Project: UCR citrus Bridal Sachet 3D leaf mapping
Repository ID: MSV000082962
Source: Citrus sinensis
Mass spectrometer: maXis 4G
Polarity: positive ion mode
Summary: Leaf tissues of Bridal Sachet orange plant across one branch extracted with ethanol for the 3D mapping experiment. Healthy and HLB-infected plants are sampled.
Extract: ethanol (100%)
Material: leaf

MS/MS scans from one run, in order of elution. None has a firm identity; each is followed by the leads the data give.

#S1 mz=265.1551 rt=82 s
89.100 144
91.049 46 C2H7N2O2+
97.024 46
105.030 290 C2H5N2O3+
106.033 53
117.072 38
118.033 51
137.059 42 C8H9O2+
142.064 47 C10H8N+
145.026 35
153.054 29
158.009 35
172.033 62
177.053 1000 C10H9O3+ loss of C4H12N2
178.044 29
186.987 38
187.042 27
192.994 53
205.002 38
206.047 49
209.002 38
213.095 55
214.062 80
223.053 31
229.076 60
233.097 40
233.126 33
265.156 632 C14H21N2O3+ (precursor)
ID: Likely formula C14H20N2O3 ([M+H]+, ion C14H21N2O3+). Estimated probability 0.82.
Structure candidates for C14H20N2O3 [M+H]+, most likely first: Feruloylputrescine, COc1cc(C=CC(=O)NCCCCN)ccc1O (0.14); none of these (0.86)

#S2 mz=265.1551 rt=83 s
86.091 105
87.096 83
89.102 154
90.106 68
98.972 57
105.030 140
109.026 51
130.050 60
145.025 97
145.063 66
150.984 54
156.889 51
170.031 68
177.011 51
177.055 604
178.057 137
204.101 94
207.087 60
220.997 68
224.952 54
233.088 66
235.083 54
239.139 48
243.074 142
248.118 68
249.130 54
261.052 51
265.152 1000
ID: Tentatively Feruloylputrescine, COc1cc(C=CC(=O)NCCCCN)ccc1O or a related isomer (C14H20N2O3, [M+H]+).

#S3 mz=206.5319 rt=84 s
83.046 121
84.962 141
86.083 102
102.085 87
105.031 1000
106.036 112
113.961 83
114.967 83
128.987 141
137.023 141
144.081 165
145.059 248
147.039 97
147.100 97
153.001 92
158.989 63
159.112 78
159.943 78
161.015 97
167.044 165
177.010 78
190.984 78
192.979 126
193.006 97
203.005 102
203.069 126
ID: No confident match or formula.

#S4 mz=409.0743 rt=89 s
118.034 83
145.024 169 C7H6NaO2+
147.020 94
149.055 91
153.009 75
165.014 106 C6H6NaO4+
177.052 236 C8H10NaO3+
180.178 98
199.038 232 C12H7O3+
215.029 87 C10H8NaO4+
218.994 110
233.028 382
242.946 55
267.009 75 C9H8NaO8+
280.013 87
301.036 98
304.977 87
311.993 98
346.003 79
359.070 71
387.001 91
392.172 63
394.071 59
404.998 91
409.075 1000 C16H18NaO11+ (precursor)
ID: Ion formula probably C16H18NaO11+. Estimated probability 0.60.
Structure candidates for C16H18O11 [M+Na]+, most likely first: O-Feruloylgalactaric acid, COc1cc(C=CC(=O)OC(C(=O)O)C(O)C(O)C(O)C(=O)O)ccc1O (0.23); none of these (0.77)

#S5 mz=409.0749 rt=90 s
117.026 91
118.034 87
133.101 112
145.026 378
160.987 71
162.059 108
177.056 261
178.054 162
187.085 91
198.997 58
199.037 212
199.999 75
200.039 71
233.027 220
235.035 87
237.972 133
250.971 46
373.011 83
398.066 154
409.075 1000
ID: Ion formula C16H18NaO11+; adduct and structure open. A better scan would help confirm this.

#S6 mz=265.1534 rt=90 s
89.104 35
145.025 244
146.032 37
149.056 28
177.054 1000 C10H9O3+ feruloyl acylium
178.056 132
186.057 27
216.032 22
248.130 86
265.153 567 C14H21N2O3+ (precursor)
ID: [M+H]+ of C14H20N2O3, probably Feruloylputrescine, COc1cc(C=CC(=O)NCCCCN)ccc1O. A better scan would help confirm this. Estimated probability 0.72.
Structure candidates for C14H20N2O3 [M+H]+, most likely first: Feruloylputrescine, COc1cc(C=CC(=O)NCCCCN)ccc1O (0.72); COc1ccc(C=CC(=O)NCCCCN)cc1O (0.06); none of these (0.22)

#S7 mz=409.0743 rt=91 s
117.032 60
127.040 110 C6H7O3+
144.098 60
145.028 249 C9H5O2+
147.038 75
149.058 78
164.055 107
168.995 82
174.971 68 CH3O10+
177.050 538 C8H10NaO3+
178.055 285
199.040 356 C12H7O3+
215.015 114 C6H8NaO7+
233.024 463
266.084 64
268.009 60
294.988 75
298.988 60
325.005 85
337.156 68
338.995 53 C11H8NaO11+ loss of C5H10
344.031 60
372.984 43
387.011 96
389.056 68
391.067 107
406.984 71
409.072 1000 C16H18NaO11+ (precursor)
ID: [M+Na]+ of C16H18O11, probably O-Feruloylgalactaric acid, COc1cc(C=CC(=O)OC(C(=O)O)C(O)C(O)C(O)C(=O)O)ccc1O. Estimated probability 0.79.
Structure candidates for C16H18O11 [M+Na]+, most likely first: O-Feruloylgalactaric acid, COc1cc(C=CC(=O)OC(C(=O)O)C(O)C(O)C(O)C(=O)O)ccc1O (0.79); none of these (0.21)

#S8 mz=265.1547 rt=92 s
89.103 76
120.077 58
134.020 28
134.057 44
144.997 64
145.030 215
149.019 40
149.066 84
150.064 38
153.075 32
177.053 1000 C10H9O3+ feruloyl acylium
178.058 193
248.123 120
248.990 54
265.154 962 C14H21N2O3+ (precursor)
ID: [M+H]+ of C14H20N2O3, probably Feruloylputrescine, COc1cc(C=CC(=O)NCCCCN)ccc1O. Class: Cinnamic acids and derivatives. A better scan would help confirm this. Estimated probability 0.74.
Structure candidates for C14H20N2O3 [M+H]+, most likely first: Feruloylputrescine, COc1cc(C=CC(=O)NCCCCN)ccc1O (0.74); none of these (0.26)
